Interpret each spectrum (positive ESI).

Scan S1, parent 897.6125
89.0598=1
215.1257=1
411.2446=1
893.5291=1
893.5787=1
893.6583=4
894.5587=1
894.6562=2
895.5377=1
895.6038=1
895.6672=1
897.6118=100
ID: Best ion formula, uncertain: C44H90NaO16+. This ion alone may not settle the call. Retention 407 s.

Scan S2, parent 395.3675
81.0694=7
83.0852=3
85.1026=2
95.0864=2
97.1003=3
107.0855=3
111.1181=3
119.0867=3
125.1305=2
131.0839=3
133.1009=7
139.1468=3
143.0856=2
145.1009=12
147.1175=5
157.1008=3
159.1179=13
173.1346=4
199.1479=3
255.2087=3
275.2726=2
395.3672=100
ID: The ion is C29H47+. This scan alone may not settle the call. Retention 413 s.

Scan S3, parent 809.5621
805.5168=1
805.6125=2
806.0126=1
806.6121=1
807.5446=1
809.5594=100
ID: Best ion formula, uncertain: C40H82NaO14+. This ion alone may not settle the call. Retention 410 s.

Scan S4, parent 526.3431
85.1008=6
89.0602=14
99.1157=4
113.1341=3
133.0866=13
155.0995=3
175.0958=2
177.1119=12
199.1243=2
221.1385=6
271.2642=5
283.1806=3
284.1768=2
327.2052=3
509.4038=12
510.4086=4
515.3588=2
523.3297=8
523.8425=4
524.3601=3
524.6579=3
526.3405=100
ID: Low-mass fragments fit 89.0602 C4H9O2+, 85.1008 C6H13+. Possible markers: 89.0602 (polyethylene glycol unit). No formula scored well. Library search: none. Retention 405 s.

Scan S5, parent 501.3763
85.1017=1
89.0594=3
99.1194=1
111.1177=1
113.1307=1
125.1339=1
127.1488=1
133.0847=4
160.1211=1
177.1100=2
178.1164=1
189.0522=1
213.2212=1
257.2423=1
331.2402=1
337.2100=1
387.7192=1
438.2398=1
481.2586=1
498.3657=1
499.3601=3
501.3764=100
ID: Likely formula C26H54O7 ([M+Na]+, ion C26H54NaO7+). Retention 402 s.

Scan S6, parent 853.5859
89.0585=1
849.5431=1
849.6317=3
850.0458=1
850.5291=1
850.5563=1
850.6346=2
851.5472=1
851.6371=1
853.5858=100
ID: Best ion formula, uncertain: C42H86NaO15+. This ion alone may not settle the call. Retention 409 s.

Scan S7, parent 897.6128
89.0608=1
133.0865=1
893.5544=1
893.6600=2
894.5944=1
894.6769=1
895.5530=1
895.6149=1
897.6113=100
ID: Best ion formula, uncertain: C44H90NaO16+. This ion alone may not settle the call. Retention 409 s.

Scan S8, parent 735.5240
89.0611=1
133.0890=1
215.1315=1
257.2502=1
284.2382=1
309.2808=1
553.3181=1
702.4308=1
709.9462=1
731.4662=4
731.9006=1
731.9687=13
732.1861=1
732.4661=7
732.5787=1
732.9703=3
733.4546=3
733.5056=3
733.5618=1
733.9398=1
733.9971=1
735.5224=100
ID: Best ion formula, uncertain: C37H76NaO12+. This ion alone may not settle the call. Retention 407 s.

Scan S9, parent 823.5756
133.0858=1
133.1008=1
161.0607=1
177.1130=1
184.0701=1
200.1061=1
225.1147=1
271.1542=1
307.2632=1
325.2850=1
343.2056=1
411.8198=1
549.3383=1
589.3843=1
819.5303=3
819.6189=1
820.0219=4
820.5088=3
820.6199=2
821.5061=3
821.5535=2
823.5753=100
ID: Low-mass fragments fit 133.1008 C10H13+, 133.0858 C6H13O3+. Possible markers: 133.0858 (polyethylene glycol unit). No formula scored well. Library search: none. Retention 404 s.

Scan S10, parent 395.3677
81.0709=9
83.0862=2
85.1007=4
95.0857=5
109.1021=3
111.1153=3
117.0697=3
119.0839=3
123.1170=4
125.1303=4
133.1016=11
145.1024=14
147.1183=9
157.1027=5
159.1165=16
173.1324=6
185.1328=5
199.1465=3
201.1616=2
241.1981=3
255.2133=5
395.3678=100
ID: The ion is C29H47+. This scan alone may not settle the call. Retention 414 s.

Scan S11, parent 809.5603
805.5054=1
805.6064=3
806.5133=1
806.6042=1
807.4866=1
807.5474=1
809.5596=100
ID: Best ion formula, uncertain: C43H83KN2O7P+. This ion alone may not settle the call. Retention 411 s.

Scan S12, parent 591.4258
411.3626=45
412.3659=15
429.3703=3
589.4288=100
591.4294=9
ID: Neutral losses: C6H12O6 to 411.3626. Likely formula C35H58O7 ([M+H]+, ion C35H59O7+). Much of the strong signal is not assigned to this ion. Retention 423 s.

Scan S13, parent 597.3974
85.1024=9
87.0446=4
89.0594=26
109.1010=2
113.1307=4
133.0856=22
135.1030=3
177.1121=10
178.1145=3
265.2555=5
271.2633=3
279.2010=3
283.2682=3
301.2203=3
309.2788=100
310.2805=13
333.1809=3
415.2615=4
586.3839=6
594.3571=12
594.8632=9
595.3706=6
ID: Low-mass fragments fit 133.0856 C6H13O3+, 89.0594 C4H9O2+. Possible markers: 133.0856 (polyethylene glycol unit), 89.0594 (polyethylene glycol unit). No formula scored well. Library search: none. Retention 421 s.

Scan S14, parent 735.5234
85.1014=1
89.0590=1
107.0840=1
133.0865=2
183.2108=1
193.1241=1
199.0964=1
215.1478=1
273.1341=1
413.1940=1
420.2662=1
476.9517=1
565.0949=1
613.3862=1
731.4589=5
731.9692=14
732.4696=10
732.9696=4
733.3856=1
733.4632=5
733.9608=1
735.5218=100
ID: Best ion formula, uncertain: C37H76NaO12+. This ion alone may not settle the call. Retention 406 s.

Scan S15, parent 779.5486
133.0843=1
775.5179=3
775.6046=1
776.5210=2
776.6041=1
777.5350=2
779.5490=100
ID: Best ion formula, uncertain: C39H80NaO13+. This ion alone may not settle the call. Retention 424 s.

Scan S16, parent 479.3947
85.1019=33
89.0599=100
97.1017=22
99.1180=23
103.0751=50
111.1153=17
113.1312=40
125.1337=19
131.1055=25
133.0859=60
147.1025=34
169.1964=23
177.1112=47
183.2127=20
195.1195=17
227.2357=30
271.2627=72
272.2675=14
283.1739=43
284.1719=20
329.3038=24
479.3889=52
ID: Low-mass fragments fit 133.0859 C6H13O3+, 103.0751 C5H11O2+, 97.1017 C7H13+, 89.0599 C4H9O2+. Possible markers: 133.0859 (polyethylene glycol unit), 89.0599 (polyethylene glycol unit). Formula candidates: C26H55O7+ 0.59. The first would be C26H54O7 as [M+H]+. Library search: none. Retention 422 s.

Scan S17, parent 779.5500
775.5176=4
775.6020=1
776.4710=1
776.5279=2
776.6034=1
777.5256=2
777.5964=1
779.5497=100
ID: Best ion formula, uncertain: C39H80NaO13+. This ion alone may not settle the call. Retention 424 s.

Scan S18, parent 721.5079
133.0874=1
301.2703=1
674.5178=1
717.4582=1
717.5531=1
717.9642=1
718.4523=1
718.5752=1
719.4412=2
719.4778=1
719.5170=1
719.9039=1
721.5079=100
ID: Best ion formula, uncertain: C36H74NaO12+. This ion alone may not settle the call. Retention 408 s.

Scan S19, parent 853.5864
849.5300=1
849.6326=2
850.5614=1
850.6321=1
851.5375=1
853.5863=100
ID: Best ion formula, uncertain: C42H86NaO15+. This ion alone may not settle the call. Retention 411 s.

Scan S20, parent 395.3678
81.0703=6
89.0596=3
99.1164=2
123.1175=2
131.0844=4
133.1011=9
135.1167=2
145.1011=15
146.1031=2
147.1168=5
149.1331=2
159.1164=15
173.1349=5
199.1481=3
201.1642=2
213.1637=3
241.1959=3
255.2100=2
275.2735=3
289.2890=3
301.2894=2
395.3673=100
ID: Best ion formula, uncertain: C29H47+. Class: Steroids and steroid derivatives. Retention 412 s.
Ranked candidates: Ikshusterol, CCC(CCC(C)C1CCC2C3C(O)C=C4CC(O)CCC4(C)C3CCC12C)C(C)C as [M+H-2H2O]+, p=0.19 | Stigmast-4-ene-3,6-diol, CCC(CCC(C)C1CCC2C3CC(O)C4=CC(O)CCC4(C)C3CCC12C)C(C)C as [M+H-2H2O]+, p=0.04 | CCC(CCC(C)C1CCC2C3C=CC4=CC=CCC4(C)C3CCC12C)C(C)C as [M+H]+, p=0.04 | not listed, p=0.73

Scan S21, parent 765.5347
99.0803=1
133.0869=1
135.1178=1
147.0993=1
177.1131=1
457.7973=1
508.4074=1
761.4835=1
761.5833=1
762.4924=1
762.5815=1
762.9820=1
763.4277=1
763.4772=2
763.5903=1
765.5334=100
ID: Best ion formula, uncertain: C38H78NaO13+. This ion alone may not settle the call. Retention 408 s.

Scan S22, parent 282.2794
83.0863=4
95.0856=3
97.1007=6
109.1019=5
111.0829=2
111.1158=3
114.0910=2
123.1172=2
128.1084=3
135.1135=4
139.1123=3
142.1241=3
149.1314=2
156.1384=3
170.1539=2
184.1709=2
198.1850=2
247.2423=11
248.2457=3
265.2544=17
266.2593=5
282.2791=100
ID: Neutral losses: H2O + NH3 to 247.2423. The ion is C18H36NO+. Class: Fatty Acyls. Retention 424 s.
